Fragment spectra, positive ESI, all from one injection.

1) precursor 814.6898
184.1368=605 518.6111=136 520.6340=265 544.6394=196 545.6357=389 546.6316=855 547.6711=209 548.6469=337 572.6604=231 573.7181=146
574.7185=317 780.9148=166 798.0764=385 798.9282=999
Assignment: Ion formula probably C51H92NO6+. It comes off at 68.1 min.

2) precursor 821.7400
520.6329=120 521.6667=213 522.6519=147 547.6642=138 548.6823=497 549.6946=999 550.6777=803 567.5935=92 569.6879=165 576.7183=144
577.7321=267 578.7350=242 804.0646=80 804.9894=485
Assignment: Ion formula probably C51H98NO6+. What was isolated is the M+1 isotope of that ion. It comes off at 69.1 min.

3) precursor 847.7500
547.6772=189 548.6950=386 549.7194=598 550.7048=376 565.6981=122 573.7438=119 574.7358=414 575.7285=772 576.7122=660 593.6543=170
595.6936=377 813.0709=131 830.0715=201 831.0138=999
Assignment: Ion formula probably C52H99N2O6+. Another ion of the same compound would help confirm this. It comes off at 69.2 min.

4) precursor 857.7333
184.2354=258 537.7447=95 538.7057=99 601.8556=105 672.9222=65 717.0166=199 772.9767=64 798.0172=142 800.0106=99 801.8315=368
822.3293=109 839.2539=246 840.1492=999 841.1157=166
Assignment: Ion formula probably C53H97N2O6+. Another ion of the same compound would help confirm this. It comes off at 68.5 min.

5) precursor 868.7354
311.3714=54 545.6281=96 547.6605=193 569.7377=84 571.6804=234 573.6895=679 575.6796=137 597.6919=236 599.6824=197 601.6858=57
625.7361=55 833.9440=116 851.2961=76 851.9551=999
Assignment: Ion formula probably C55H98NO6+. It comes off at 69.0 min.

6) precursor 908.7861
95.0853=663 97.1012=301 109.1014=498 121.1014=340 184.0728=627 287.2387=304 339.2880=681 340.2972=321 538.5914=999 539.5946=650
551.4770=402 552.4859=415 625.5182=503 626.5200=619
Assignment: Small ions: 121.1014 C9H13+, 109.1014 C8H13+, 97.1012 C7H13+, 95.0853 C7H11+. It comes off at 67.5 min.

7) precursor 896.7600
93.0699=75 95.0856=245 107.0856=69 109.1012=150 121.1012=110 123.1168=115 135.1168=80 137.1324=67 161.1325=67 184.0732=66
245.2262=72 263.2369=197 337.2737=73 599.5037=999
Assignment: Small ions: 161.1325 C12H17+, 137.1324 C10H17+, 135.1168 C10H15+, 123.1168 C9H15+, 121.1012 C9H13+, 109.1012 C8H13+, 107.0856 C8H11+, 95.0856 C7H11+, 93.0699 C7H9+. It comes off at 69.5 min.

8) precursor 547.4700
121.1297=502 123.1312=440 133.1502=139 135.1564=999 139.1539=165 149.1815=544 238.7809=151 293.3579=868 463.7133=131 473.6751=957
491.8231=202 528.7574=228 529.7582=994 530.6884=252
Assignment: Ion formula C35H63O4+; adduct and structure open. This scan alone may not settle the call. It comes off at 68.9 min.

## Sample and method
Species: Homo sapiens
Mass spectrometer: LTQ Orbitrap Velos
Preparation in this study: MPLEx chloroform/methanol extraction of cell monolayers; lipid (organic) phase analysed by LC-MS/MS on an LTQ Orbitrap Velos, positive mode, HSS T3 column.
Sample metadata: method: lipidomics LC-MS/MS positive mode, HSS T3 column, LTQ Orbitrap Velos; treatment: icMERS-CoV infection; material: primary human airway epithelial cells; time: 48 h
Dataset: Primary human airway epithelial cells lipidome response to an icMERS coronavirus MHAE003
